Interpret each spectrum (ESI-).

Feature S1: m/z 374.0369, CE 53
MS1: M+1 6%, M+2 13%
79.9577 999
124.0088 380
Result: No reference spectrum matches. Tentative formulas, best first: C17H13ClN3O3S- (89% of fragment height). RT = 660 s

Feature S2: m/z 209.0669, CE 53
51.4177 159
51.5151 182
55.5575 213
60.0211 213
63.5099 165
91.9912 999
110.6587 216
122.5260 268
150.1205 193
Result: Tentative composition C7H13O7-. Some main peaks are unassigned, so the spectrum may be mixed. RT = 647 s

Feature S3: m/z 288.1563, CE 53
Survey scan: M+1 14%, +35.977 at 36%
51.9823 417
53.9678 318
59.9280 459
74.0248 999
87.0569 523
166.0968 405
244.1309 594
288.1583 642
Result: Tentative composition C12H22N3O5-. RT = 632 s.
Chance of each structure for C12H23N3O5 [M-H]-: Ile-Thr-Gly, CCC(C)C(N)C(=O)NC(C(=O)NCC(=O)O)C(C)O 0.13 | Thr-Ile-Gly, CCC(C)C(NC(=O)C(N)C(C)O)C(=O)NCC(=O)O 0.05 | something else 0.82
Peak formulas, by exact mass: 288.1583: C12H22N3O5- precursor | 244.1309: C10H18N3O4- | 87.0569: C3H7N2O- | 74.0248: C2H4NO2-

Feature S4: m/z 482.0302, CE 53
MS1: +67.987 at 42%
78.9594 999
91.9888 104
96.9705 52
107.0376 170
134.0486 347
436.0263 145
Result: Tentative composition C12H13F3N5NaO9P-. Another ion of the same compound would help confirm this. RT = 702 s.
Peak formulas, by exact mass: 436.0263: C11H11F3N5NaO7P- | 96.9705: H2O4P- | 78.9594: O3P-

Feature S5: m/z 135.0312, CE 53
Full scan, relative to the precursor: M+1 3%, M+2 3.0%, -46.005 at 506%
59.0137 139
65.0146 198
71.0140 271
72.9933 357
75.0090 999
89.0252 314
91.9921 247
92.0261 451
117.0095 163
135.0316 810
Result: Ion formula C5H3N4O-; adduct and structure open. RT = 628 s

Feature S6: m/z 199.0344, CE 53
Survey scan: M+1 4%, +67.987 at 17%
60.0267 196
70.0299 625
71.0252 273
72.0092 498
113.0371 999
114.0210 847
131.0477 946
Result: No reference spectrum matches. No formula scored well. Small ions: 72.0092 C2H2NO2-, 71.0252 C2H3N2O-, 70.0299 C3H4NO-. RT = 721 s

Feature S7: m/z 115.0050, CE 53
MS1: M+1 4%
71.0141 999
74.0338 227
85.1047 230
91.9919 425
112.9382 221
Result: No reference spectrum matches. No formula scored well. Precursor loses CO2 to 71.0141. Small ions: 71.0141 C3H3O2-. RT = 670 s

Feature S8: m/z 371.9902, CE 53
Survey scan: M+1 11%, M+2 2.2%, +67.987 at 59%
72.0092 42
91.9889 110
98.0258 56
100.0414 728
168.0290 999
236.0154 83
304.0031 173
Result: Probably not a sample metabolite as such: salt cluster ion, C8H10NO10Na4-. RT = 695 s

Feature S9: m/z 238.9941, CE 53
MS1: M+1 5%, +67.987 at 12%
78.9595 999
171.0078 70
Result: Reads as inorganic or metal-containing ion. RT = 724 s

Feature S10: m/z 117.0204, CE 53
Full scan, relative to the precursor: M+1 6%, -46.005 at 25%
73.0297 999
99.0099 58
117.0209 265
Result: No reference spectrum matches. No formula scored well. Precursor loses CO2 to 73.0297. Small ions: 73.0297 C3H5O2-. RT = 599 s

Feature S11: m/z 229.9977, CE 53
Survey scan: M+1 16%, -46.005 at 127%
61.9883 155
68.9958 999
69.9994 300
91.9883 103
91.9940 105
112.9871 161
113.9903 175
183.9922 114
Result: Tentative composition C4H3F6O4-. What was isolated is the M+1 isotope of that ion. RT = 711 s

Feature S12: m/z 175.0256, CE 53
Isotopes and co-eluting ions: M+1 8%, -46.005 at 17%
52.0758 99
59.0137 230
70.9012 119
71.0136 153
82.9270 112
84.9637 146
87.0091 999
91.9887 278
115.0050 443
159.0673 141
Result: Possibly a dimer of the ion at 87.0091. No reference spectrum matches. No formula scored well. Precursor loses C2H4O2 to 115.0050. Small ions: 87.0091 C3H3O3-, 71.0136 C3H3O2-, 59.0137 C2H3O2-. RT = 641 s

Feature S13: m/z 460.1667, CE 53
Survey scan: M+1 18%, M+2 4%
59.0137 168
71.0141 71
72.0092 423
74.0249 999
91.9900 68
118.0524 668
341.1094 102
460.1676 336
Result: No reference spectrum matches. No formula scored well. Small ions: 74.0249 C2H4NO2-, 72.0092 C2H2NO2-, 71.0141 C3H3O2-, 59.0137 C2H3O2-. RT = 666 s

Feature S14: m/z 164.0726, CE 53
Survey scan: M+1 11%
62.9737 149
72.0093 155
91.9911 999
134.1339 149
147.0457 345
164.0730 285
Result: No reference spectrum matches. No formula scored well. Precursor loses NH3 to 147.0457. Small ions: 72.0093 C2H2NO2-. RT = 644 s

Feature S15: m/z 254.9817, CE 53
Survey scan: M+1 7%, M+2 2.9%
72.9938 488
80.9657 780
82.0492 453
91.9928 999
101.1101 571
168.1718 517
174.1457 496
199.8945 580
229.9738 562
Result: Tentative composition C6H7O9S-. A better scan would help confirm this. RT = 632 s

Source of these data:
Sample origin: Mus musculus
Mass spectrometer: Thermo Q Exactive Orbitrap
Treatment: vehicle (saline)
Time: 4 h after injection
Material: duodenum intestinal content
Sample: sample source: Intestinal content; chromatography: HILIC; Merck SeQuant ZIC-HILIC (150 x 2.1 mm, 5 µm); treatment group: Vehicle
Title: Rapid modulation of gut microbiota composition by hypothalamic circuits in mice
